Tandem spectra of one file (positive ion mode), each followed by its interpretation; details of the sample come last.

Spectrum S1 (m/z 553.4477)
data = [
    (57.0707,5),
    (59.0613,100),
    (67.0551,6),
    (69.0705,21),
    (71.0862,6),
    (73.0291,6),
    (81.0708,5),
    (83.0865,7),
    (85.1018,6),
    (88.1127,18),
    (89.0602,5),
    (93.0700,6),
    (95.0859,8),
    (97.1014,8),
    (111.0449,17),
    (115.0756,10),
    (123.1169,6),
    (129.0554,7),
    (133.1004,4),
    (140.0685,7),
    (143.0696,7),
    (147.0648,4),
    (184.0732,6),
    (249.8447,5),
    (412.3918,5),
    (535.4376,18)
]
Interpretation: Mass differences fit H2O to 535.4376. By mass alone: 97.1014 C7H13+, 95.0859 C7H11+, 93.0700 C7H9+, 89.0602 C4H9O2+, 88.1127 C5H14N+, 85.1018 C6H13+, 83.0865 C6H11+, 81.0708 C6H9+, 73.0291 C3H5O2+, 71.0862 C5H11+, 69.0705 C5H9+, 67.0551 C5H7+, 59.0613 C2H7N2+. Formula: undetermined. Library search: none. Eluted at 410 s.

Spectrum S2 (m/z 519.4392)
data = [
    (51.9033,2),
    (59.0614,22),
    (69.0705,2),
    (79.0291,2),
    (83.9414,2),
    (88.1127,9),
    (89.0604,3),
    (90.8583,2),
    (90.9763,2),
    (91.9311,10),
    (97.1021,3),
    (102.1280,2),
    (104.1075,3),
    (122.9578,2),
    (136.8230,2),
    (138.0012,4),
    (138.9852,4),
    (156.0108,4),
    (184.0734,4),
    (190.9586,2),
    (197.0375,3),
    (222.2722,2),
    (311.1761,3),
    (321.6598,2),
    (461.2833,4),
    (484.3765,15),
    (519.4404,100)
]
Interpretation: Composition C31H60NaO4+; not identified further. Another ion of the same compound would help confirm this. Eluted at 410 s.

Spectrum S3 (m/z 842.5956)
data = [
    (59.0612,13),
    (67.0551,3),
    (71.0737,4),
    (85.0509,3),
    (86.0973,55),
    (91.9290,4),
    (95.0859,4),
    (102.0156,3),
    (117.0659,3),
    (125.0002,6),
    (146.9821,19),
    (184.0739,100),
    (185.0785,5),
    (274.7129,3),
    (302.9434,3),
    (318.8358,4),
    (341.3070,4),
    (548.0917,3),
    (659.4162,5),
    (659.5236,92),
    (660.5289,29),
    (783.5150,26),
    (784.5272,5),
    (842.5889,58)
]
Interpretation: By mass alone: 86.0973 C5H12N+, 59.0612 C2H7N2+. Formula: undetermined. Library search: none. Eluted at 409 s.

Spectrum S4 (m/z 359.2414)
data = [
    (57.0709,9,"C4H9+"),
    (59.0611,2),
    (71.0862,8,"C5H11+"),
    (81.0704,6,"C6H9+"),
    (83.0861,2,"C6H11+"),
    (85.1018,5,"C6H13+"),
    (95.0861,9,"C7H11+"),
    (97.1018,3,"C7H13+"),
    (103.0622,1),
    (109.1015,7,"C8H13+"),
    (186.1480,1),
    (190.9510,1),
    (267.2675,7),
    (328.9481,2),
    (341.3063,16),
    (342.3105,3),
    (359.2409,100,"precursor")
]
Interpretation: Likely formula C17H36O6 ([M+Na]+, ion C17H36NaO6+). Class: Organooxygen compounds. Another ion of the same compound would help confirm this. Eluted at 418 s.

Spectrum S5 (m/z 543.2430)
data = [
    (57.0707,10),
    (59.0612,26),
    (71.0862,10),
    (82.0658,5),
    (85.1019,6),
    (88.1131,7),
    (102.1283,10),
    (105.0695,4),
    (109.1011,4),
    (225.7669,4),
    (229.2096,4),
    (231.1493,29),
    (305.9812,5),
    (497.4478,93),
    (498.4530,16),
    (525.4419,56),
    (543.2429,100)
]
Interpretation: By mass alone: 102.1283 C6H16N+, 88.1131 C5H14N+, 85.1019 C6H13+, 82.0658 C5H8N+, 71.0862 C5H11+, 59.0612 C2H7N2+, 57.0707 C4H9+. Formula: undetermined. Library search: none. Eluted at 411 s.

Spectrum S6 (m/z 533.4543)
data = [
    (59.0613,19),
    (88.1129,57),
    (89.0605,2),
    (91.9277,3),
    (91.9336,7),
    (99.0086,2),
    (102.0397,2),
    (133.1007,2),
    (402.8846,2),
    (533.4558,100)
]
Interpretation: Composition C32H62NaO4+; not identified further. Another ion of the same compound would help confirm this. Eluted at 410 s.

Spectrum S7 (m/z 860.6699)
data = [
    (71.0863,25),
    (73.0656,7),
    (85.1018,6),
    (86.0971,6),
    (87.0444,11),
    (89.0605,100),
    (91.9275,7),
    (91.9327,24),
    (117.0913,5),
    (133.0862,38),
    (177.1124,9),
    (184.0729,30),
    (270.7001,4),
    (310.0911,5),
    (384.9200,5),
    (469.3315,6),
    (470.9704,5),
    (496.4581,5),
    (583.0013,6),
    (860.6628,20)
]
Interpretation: By mass alone: 89.0605 C4H9O2+, 87.0444 C4H7O2+, 86.0971 C5H12N+, 85.1018 C6H13+, 71.0863 C5H11+. Formula: undetermined. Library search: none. Eluted at 415 s.

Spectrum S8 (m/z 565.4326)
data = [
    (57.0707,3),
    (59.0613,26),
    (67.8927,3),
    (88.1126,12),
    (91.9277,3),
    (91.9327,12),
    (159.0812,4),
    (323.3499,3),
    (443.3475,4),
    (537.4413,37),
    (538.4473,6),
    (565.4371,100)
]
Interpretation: Mass differences fit CO to 537.4413. By mass alone: 88.1126 C5H14N+, 59.0613 C2H7N2+, 57.0707 C4H9+. Formula: undetermined. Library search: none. Eluted at 411 s.

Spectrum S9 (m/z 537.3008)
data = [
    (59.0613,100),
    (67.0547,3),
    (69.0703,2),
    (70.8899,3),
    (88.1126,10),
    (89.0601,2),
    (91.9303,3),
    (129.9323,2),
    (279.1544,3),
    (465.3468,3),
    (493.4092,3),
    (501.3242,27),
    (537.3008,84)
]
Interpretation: Mass differences fit HCl to 501.3242. By mass alone: 88.1126 C5H14N+, 59.0613 C2H7N2+. Formula: undetermined. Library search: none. Eluted at 416 s.

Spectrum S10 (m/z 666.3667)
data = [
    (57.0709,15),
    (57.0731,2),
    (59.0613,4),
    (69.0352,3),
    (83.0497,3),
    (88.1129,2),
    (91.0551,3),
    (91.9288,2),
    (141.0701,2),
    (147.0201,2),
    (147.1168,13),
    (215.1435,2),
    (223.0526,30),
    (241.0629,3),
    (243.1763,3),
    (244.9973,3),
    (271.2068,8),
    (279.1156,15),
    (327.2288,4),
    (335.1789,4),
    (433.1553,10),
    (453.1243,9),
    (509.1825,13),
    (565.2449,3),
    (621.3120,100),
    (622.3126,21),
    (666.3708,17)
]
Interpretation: Mass differences fit C2H7N to 621.3120. By mass alone: 57.0709 C4H9+. Formula: undetermined. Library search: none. Eluted at 407 s.

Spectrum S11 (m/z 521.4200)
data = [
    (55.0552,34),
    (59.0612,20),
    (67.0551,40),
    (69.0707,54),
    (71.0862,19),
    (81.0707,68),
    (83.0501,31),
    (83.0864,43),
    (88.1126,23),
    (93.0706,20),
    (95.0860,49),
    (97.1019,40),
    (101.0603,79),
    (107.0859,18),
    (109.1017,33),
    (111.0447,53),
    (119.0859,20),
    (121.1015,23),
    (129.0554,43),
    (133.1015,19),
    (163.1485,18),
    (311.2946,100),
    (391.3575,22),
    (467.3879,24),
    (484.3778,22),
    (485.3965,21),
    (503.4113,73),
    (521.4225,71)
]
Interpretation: Mass differences fit H2O to 503.4113. By mass alone: 163.1485 C12H19+, 133.1015 C10H13+, 121.1015 C9H13+, 119.0859 C9H11+, 109.1017 C8H13+, 107.0859 C8H11+, 97.1019 C7H13+, 95.0860 C7H11+, 93.0706 C7H9+, 88.1126 C5H14N+, 83.0864 C6H11+, 83.0501 C5H7O+, 81.0707 C6H9+, 71.0862 C5H11+, 69.0707 C5H9+, 67.0551 C5H7+, 59.0612 C2H7N2+, 55.0552 C4H7+. Formula: undetermined. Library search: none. Eluted at 409 s.

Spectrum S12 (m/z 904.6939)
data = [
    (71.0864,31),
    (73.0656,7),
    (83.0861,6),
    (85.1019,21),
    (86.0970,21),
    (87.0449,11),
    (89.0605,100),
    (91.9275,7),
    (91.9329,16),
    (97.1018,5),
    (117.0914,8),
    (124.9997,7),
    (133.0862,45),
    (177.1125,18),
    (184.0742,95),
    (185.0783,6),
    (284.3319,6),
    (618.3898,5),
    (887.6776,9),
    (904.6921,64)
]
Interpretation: By mass alone: 89.0605 C4H9O2+, 87.0449 C4H7O2+, 86.0970 C5H12N+, 85.1019 C6H13+, 83.0861 C6H11+, 71.0864 C5H11+. Formula: undetermined. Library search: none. Eluted at 410 s.

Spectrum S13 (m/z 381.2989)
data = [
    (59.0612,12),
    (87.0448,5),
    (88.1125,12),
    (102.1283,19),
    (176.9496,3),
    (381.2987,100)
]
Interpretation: Tentative composition C21H42NaO4+. Another ion of the same compound would help confirm this. Eluted at 420 s.

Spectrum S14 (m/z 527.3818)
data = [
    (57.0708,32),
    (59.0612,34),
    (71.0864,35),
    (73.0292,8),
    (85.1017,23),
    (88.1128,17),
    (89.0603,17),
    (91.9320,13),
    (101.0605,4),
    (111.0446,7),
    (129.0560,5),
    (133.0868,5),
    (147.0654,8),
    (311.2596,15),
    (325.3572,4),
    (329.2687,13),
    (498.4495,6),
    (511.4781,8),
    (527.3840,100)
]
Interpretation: By mass alone: 129.0560 C6H9O3+, 89.0603 C4H9O2+, 88.1128 C5H14N+, 85.1017 C6H13+, 73.0292 C3H5O2+, 71.0864 C5H11+, 59.0612 C2H7N2+, 57.0708 C4H9+. Tentative formulas, best first: C25H56N2O7P+ 0.08. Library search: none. Eluted at 411 s.

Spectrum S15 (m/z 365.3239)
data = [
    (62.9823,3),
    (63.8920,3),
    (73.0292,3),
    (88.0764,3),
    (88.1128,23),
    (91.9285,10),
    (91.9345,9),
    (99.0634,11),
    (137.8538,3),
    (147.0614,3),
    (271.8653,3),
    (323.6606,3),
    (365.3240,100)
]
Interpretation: By mass alone: 88.1128 C5H14N+, 88.0764 C4H10NO+, 73.0292 C3H5O2+. Formula: undetermined. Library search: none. Eluted at 408 s.

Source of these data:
Sample origin: Homo sapiens
Acquired on: Q-Exactive
Preparation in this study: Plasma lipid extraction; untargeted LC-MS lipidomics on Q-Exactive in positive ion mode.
Clinical group: early-stage lung cancer
Material: plasma
Method: positive mode LC-MS, Q-Exactive
Study: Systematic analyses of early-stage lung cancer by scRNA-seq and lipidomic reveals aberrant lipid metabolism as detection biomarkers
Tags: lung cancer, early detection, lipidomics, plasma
